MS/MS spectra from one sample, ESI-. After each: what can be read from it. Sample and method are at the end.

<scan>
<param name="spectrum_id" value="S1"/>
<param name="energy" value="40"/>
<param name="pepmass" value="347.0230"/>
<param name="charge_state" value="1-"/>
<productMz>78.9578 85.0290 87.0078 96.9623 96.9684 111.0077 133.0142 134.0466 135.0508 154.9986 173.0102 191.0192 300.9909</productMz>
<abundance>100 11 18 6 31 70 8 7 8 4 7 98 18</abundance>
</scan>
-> Likely magnesium adduct ion: MgC8H16O11Cl-. Estimated probability 0.50. RT 1.7 min.

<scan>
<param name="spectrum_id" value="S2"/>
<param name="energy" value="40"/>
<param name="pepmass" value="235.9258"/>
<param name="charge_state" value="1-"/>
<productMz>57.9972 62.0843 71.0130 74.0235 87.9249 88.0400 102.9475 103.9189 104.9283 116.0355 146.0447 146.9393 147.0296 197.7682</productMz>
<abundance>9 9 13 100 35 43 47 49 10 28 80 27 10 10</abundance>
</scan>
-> Reads as inorganic or metal-containing ion. This scan alone may not settle the call. Estimated probability 0.78. RT 1.8 min.

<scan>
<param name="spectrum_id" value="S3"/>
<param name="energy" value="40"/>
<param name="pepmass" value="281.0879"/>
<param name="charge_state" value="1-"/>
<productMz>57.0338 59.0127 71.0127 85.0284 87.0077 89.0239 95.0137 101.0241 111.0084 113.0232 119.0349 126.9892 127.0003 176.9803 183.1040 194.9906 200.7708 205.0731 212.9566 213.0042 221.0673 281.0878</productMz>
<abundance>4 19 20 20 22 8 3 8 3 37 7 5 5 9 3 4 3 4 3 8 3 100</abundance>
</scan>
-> Losses from the precursor: C6H10O5 to 119.0349, C6H12O6 to 101.0241. RT 1.8 min.

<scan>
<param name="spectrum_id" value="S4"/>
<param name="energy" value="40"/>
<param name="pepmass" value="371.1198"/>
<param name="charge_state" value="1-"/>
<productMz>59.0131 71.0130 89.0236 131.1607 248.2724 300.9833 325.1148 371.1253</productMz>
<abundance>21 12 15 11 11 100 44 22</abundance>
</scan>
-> Ion formula probably C13H23O12-. Much of the strong signal is not assigned to this ion. RT 1.8 min.

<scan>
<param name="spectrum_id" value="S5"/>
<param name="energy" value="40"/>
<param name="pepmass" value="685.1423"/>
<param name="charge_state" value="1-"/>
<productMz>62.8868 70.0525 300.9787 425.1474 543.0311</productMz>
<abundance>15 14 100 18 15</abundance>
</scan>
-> Ion formula probably C32H29O17-. This scan alone may not settle the call. Much of the strong signal is not assigned to this ion. RT 1.8 min.

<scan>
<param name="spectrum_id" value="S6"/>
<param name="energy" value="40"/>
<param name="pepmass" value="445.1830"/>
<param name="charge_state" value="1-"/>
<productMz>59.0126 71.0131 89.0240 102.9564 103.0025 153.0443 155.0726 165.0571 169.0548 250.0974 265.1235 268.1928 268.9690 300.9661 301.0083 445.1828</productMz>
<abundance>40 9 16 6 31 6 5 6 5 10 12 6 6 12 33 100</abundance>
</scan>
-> Not annotated. RT 1.8 min.

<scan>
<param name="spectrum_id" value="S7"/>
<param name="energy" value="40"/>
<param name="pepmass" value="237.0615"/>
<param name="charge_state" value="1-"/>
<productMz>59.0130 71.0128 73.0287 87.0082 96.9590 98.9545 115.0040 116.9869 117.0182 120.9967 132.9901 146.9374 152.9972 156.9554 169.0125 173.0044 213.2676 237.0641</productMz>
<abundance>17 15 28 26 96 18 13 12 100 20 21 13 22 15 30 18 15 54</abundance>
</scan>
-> No confident match or formula. The spectrum may be mixed. RT 1.8 min.

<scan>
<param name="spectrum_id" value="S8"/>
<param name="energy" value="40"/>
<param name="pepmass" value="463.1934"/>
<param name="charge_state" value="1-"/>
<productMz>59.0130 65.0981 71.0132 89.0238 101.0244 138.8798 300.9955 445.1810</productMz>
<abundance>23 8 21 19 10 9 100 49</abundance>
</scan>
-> No confident match or formula. RT 1.8 min.

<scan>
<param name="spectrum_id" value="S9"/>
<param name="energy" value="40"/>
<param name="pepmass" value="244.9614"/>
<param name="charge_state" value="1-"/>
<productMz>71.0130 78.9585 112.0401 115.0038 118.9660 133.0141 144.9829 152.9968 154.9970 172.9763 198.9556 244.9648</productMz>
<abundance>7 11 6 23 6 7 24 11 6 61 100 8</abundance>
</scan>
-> Reads as inorganic or metal-containing ion. Estimated probability 0.80. The spectrum may be mixed. RT 1.9 min.

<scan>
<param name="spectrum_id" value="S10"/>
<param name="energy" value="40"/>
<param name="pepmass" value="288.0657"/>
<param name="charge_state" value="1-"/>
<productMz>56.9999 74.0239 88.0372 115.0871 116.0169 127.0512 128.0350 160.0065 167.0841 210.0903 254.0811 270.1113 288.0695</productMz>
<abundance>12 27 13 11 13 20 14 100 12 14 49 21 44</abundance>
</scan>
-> No confident match or formula. RT 1.9 min.

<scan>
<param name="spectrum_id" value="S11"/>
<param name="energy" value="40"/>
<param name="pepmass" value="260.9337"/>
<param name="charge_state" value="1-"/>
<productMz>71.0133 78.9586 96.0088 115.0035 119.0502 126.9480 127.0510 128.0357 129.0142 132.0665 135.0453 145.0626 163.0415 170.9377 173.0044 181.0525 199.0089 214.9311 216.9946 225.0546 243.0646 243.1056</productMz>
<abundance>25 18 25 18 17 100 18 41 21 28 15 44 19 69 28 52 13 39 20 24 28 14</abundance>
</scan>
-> Unassigned. The spectrum may be mixed. RT 1.9 min.

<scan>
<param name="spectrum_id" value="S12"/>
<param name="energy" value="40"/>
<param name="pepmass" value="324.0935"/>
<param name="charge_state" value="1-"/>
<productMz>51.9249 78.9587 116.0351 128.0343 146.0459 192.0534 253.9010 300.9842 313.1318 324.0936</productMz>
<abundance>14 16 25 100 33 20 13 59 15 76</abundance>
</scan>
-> Unknown. RT 1.9 min.

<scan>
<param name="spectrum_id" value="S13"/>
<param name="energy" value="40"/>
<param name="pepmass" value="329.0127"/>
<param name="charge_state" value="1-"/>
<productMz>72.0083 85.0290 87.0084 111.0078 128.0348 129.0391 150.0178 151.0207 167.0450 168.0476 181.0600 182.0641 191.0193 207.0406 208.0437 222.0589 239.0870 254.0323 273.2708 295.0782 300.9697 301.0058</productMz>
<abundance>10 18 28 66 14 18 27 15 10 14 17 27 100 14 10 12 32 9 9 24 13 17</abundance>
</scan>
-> Unknown. The spectrum may be mixed. RT 1.9 min.

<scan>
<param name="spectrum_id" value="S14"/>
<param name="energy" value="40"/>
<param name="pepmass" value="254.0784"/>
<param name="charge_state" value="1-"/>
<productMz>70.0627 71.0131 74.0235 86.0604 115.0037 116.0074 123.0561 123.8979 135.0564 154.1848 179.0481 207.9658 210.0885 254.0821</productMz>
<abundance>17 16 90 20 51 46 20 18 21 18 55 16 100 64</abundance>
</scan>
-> Not annotated. RT 1.9 min.

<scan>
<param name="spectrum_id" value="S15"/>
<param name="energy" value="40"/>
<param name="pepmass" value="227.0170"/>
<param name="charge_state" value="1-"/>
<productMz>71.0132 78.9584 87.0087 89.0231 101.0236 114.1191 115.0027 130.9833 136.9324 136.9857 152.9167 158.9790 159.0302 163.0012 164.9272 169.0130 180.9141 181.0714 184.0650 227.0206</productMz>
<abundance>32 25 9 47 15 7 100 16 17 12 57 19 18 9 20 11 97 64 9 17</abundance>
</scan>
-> Ion formula probably C7H8NaO7-. Another ion of the same compound would help confirm this. Much of the strong signal is not assigned to this ion. The spectrum may be mixed. RT 1.9 min.

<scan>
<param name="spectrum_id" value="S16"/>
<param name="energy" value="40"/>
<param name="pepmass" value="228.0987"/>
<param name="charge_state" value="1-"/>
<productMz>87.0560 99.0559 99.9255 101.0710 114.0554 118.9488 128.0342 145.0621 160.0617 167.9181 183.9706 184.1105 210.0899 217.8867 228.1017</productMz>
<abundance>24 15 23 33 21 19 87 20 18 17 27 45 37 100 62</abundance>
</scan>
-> Losses from the precursor: C5H7NO3 to 99.0559. RT 1.9 min.

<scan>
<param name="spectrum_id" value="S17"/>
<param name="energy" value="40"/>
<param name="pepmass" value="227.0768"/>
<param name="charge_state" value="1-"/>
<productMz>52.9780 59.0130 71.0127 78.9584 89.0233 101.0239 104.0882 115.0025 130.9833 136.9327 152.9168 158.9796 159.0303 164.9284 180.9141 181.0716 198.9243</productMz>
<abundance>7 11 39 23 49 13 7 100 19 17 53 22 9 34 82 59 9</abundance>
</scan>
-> Composition C7H15O8-; not identified further. The spectrum may be mixed. RT 1.9 min.

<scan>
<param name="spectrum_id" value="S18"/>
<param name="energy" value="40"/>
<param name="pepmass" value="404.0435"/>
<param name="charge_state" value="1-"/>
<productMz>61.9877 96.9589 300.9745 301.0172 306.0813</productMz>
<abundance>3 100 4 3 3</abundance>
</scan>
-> Reads as inorganic or metal-containing ion. This scan alone may not settle the call. Estimated probability 0.78. RT 1.9 min.

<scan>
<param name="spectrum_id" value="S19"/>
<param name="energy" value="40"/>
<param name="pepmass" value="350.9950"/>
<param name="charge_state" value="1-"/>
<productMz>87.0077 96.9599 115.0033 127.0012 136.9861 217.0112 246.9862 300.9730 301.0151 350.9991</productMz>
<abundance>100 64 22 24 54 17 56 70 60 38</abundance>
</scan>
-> Not annotated. RT 1.9 min.

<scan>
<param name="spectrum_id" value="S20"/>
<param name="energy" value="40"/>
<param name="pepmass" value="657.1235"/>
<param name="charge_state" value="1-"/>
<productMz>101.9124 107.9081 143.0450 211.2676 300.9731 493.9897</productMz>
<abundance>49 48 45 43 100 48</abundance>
<annotation>"" "" "C5H7N2O3-" "" "" ""</annotation>
</scan>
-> Ion formula probably C31H25N6O7S2-. Estimated probability 0.57. RT 2.0 min.
Structure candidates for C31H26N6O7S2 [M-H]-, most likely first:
  Cc1cc(N=Nc2ccc(NC(=O)c3ccc(N)cc3)cc2C)ccc1N=Nc1ccc2cc(S(=O)(=O)O)cc(S(=O)(=O)O)c2c1: 0.46
  other: 0.54

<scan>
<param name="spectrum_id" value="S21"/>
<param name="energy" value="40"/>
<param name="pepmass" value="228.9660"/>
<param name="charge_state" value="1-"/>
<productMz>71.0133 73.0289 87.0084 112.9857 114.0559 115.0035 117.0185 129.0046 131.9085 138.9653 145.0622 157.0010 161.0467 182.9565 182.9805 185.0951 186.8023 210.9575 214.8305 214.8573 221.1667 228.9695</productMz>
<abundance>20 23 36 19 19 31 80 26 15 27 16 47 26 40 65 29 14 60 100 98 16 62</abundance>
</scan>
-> Reads as inorganic or metal-containing ion. This scan alone may not settle the call. Estimated probability 0.78. The spectrum may be mixed. RT 2.0 min.

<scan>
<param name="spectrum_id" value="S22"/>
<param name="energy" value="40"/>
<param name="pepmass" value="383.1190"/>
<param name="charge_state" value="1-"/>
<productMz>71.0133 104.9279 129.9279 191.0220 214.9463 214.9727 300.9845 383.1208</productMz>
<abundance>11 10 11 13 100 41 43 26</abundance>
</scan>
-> Ion formula probably C14H23O12-. This scan alone may not settle the call. Much of the strong signal is not assigned to this ion. RT 2.0 min.

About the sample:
Source: Triticum aestivum
MS platform: Thermo Q Exactive HF-X Orbitrap
Extract: 80% methanol
Method: negative polarity, C18
Strain: Zhoumai 22
Material: grain
This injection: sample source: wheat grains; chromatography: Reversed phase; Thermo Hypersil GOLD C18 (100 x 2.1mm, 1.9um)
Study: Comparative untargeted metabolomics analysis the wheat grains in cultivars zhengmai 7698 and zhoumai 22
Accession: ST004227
